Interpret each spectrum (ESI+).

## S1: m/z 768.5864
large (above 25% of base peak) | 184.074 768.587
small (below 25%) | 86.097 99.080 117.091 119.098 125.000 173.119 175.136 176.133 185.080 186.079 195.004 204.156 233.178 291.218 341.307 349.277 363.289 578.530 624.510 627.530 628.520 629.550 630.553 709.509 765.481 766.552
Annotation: Best ion formula, uncertain: C44H83NO7P+. Class: Glycerophospholipids. Observed at 726 s.
Annotated peaks: m/z 117.091 C6H13O2+ | m/z 184.074 C5H15NO4P+ | m/z 195.004 C5H8O6P+ | m/z 629.550 C41H73O4+ | m/z 768.587 C44H83NO7P+ (precursor)

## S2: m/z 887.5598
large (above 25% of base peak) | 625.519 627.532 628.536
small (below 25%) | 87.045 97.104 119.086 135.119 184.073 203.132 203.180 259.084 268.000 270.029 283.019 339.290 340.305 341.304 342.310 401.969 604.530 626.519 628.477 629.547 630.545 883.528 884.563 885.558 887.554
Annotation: A weak lead: PI 38:4, C47H83O13P, [M+H]+. Observed at 749 s.
Annotated peaks: m/z 87.045 C4H7O2+ | m/z 283.019 C8H12O9P+ | m/z 339.290 C21H39O3+ | m/z 341.304 C21H41O3+ | m/z 627.532 C41H71O4+ | m/z 887.554 C47H84O13P+ (precursor)

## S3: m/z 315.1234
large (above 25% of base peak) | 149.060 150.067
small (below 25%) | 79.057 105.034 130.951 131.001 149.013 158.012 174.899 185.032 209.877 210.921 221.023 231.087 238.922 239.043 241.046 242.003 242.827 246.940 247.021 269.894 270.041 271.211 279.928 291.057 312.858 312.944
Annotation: Ion C18H19O5+, likely [M+H]+ of C18H18O5; structure open. Much of the strong signal is not assigned to this ion. Observed at 885 s.

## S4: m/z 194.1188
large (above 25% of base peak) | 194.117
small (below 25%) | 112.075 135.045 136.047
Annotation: Best ion formula, uncertain: C11H16NO2+. Observed at 790 s.
Annotated peaks: m/z 112.075 C6H10NO+ loss of C5H6O | m/z 135.045 C8H7O2+ loss of C3H9N | m/z 194.117 C11H16NO2+ (precursor)

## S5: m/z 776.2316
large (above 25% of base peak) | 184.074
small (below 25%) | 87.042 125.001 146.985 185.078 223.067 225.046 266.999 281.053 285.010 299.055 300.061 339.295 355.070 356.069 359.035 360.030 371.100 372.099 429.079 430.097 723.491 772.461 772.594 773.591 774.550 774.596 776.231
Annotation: Reads as siloxane background ion. A better scan would help confirm this. Observed at 771 s.

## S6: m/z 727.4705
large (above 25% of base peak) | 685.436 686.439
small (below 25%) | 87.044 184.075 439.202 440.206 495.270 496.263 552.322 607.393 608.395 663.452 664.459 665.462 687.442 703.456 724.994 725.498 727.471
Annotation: Best ion formula, uncertain: C38H73KO8P+. Another ion of the same compound would help confirm this. Much of the strong signal is not assigned to this ion. Observed at 737 s.

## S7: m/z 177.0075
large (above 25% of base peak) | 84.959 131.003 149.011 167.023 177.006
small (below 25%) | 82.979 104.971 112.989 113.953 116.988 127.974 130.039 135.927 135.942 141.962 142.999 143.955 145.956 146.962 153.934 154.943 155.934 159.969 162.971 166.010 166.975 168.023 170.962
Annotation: Reads as metal adduct ion. A better scan would help confirm this. Observed at 806 s.

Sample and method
Sample origin: Mus musculus
Instrument: Bruker impact HD (Q-TOF)
Material: fetal liver
Time: embryonic day 17.5
Data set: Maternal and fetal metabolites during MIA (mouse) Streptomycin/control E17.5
